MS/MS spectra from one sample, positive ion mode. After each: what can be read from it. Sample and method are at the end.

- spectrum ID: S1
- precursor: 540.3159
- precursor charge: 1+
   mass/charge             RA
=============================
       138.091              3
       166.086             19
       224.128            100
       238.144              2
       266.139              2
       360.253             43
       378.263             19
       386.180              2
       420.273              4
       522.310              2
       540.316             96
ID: Neutral losses: C6H10O5 to 378.263, C6H12O6 to 360.253. Formula candidates: C28H46NO9+ (score 0.72, explains 92%). Assuming C28H46NO9+: fragments: 378.263 C22H36NO4+, 360.253 C22H34NO3+, 224.128 C12H18NO3+, 166.086 C9H12NO2+. Elutes at 175 s.

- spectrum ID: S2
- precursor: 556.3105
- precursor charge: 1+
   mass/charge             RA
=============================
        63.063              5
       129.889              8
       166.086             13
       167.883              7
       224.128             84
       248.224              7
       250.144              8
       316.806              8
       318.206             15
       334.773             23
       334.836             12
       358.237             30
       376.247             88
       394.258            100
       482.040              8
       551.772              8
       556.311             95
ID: Likely formula C28H45NO10 ([M+H]+, ion C28H46NO10+). Elutes at 190 s.
Fragment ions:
166.086: C9H12NO2+
224.128: C12H18NO3+
250.144: C14H20NO3+
318.206: C19H28NO3+
358.237: C22H32NO3+
376.247: C22H34NO4+
394.258: C22H36NO5+
556.311: precursor

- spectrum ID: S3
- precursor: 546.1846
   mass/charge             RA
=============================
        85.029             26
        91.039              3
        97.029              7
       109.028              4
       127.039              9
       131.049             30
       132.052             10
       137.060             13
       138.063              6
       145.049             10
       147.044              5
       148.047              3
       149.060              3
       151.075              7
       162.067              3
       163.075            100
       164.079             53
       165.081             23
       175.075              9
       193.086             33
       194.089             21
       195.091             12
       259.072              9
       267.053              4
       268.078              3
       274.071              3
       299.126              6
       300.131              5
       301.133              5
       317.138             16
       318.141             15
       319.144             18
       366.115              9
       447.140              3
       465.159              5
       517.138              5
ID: Fragments with one fitting formula: 127.039 C6H7O3+, 97.029 C5H5O2+, 85.029 C4H5O2+. Formula candidates: C22H33N3O11P+ (score 0.12, explains 94%). Elutes at 240 s.

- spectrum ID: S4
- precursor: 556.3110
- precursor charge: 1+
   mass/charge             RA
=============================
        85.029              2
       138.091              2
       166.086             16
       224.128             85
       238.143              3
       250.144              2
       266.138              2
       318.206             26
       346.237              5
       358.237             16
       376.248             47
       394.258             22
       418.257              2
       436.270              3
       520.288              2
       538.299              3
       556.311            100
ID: Likely formula C28H45NO10 ([M+H]+, ion C28H46NO10+). Elutes at 116 s.
Fragment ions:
166.086: C9H12NO2+
224.128: C12H18NO3+
318.206: C19H28NO3+
346.237: C21H32NO3+
358.237: C22H32NO3+
376.248: C22H34NO4+
394.258: C22H36NO5+
538.299: C28H44NO9+
556.311: precursor

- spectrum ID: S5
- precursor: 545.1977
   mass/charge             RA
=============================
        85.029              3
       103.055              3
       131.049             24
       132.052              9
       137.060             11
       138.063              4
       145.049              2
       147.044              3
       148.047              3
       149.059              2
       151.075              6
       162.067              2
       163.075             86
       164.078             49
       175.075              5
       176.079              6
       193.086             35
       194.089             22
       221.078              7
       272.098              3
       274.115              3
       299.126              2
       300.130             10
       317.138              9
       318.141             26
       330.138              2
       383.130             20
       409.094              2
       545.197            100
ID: Formula candidates: C23H33N2O13+ (score 0.34, explains 97%). Elutes at 232 s.

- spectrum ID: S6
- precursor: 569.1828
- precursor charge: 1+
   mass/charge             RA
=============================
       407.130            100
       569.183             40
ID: Neutral losses: C6H10O5 to 407.130. Formula candidates: C30H33O9S+ (score 0.19, explains 66%); C24H34NaO14+ (score 0.10, explains 66%). Elutes at 222 s.

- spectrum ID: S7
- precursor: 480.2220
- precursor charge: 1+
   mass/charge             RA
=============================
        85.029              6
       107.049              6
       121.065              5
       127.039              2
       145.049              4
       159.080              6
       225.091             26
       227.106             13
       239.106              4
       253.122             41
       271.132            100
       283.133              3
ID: Likely formula C24H30O9 ([M+NH4]+, ion C24H34NO9+). Elutes at 268 s.
Ranked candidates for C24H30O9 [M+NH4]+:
0.09 OCCCc1ccc2c(c1)C(CO)C(c1ccc(OC3OC(CO)C(O)C(O)C3O)cc1)O2
0.05 OCCCc1ccc2c(c1)C(COC1OC(CO)C(O)C(O)C1O)C(c1ccc(O)cc1)O2 (in silico)
0.86 something else
Fragment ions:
85.029: C4H5O2+
107.049: C7H7O+
121.065: C8H9O+
159.080: C11H11O+
225.091: C15H13O2+
227.106: C15H15O2+
239.106: C16H15O2+
253.122: C17H17O2+
271.132: C17H19O3+

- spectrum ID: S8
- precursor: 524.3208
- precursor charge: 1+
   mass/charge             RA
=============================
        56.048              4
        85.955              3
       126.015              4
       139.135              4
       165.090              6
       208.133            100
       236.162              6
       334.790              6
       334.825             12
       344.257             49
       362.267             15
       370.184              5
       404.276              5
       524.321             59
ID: Likely formula C28H45NO8 ([M+H]+, ion C28H46NO8+). Elutes at 122 s.
Fragment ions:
165.090: C10H13O2+
208.133: C12H18NO2+
344.257: C22H34NO2+
524.321: precursor

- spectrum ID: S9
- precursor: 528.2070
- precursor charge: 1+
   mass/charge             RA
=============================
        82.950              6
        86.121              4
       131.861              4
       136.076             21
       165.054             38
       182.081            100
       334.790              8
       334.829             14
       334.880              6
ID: Likely formula C24H33NO12 ([M+H]+, ion C24H34NO12+). Likely class: Carboxylic acids and derivatives. Elutes at 138 s.
Fragment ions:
136.076: C8H10NO+
165.054: C9H9O3+
182.081: C9H12NO3+

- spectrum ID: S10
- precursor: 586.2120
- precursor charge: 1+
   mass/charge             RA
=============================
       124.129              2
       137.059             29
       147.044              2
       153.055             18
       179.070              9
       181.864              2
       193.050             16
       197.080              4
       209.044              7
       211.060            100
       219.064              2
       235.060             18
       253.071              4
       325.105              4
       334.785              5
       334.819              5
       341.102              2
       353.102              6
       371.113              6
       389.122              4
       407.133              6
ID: Ion formula probably C26H36NO14+. Elutes at 249 s.
Fragment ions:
137.059: C8H9O2+
153.055: C8H9O3+
179.070: C10H11O3+
193.050: C10H9O4+
197.080: C10H13O4+
209.044: C10H9O5+
211.060: C10H11O5+
235.060: C12H11O5+
253.071: C12H13O6+
407.133: C20H23O9+

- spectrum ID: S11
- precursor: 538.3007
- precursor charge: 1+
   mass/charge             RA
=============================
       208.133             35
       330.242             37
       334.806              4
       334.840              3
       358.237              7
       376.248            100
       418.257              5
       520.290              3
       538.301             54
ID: Ion formula probably C28H44NO9+. Elutes at 263 s.
Fragment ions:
208.133: C12H18NO2+
330.242: C21H32NO2+
358.237: C22H32NO3+
376.248: C22H34NO4+
538.301: precursor

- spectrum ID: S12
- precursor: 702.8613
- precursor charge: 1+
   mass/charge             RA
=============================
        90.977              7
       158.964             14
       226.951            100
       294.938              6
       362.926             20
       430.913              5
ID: Probably not a sample metabolite as such: salt cluster ion, C7H14O21P2Na9+. A better scan would help confirm this. Elutes at 107 s.

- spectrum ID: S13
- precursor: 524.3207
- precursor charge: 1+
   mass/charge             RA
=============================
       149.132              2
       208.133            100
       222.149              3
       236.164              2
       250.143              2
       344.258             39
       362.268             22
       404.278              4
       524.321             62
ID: Likely formula C28H45NO8 ([M+H]+, ion C28H46NO8+). Elutes at 221 s.
Fragment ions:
208.133: C12H18NO2+
344.258: C22H34NO2+
362.268: C22H36NO3+
524.321: precursor

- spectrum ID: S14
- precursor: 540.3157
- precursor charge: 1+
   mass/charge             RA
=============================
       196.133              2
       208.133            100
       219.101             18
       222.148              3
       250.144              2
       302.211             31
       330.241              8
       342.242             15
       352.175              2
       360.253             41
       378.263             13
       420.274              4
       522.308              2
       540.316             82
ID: Likely formula C28H45NO9 ([M+H]+, ion C28H46NO9+). Elutes at 214 s.
Fragment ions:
208.133: C12H18NO2+
219.101: C13H15O3+
302.211: C19H28NO2+
330.241: C21H32NO2+
342.242: C22H32NO2+
360.253: C22H34NO3+
378.263: C22H36NO4+
540.316: precursor

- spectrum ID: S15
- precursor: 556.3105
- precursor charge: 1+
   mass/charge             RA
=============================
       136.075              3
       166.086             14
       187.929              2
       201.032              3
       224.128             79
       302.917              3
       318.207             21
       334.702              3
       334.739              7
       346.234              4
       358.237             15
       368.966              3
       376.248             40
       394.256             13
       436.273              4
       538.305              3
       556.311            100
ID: Likely formula C28H45NO10 ([M+H]+, ion C28H46NO10+). Elutes at 163 s.
Fragment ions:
136.075: C8H10NO+
166.086: C9H12NO2+
224.128: C12H18NO3+
318.207: C19H28NO3+
358.237: C22H32NO3+
376.248: C22H34NO4+
556.311: precursor

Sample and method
Organism: Thuja occidentalis
Acquired on: Orbitrap Fusion
Material: stem
Setting: botanical garden, adult live plants
Study: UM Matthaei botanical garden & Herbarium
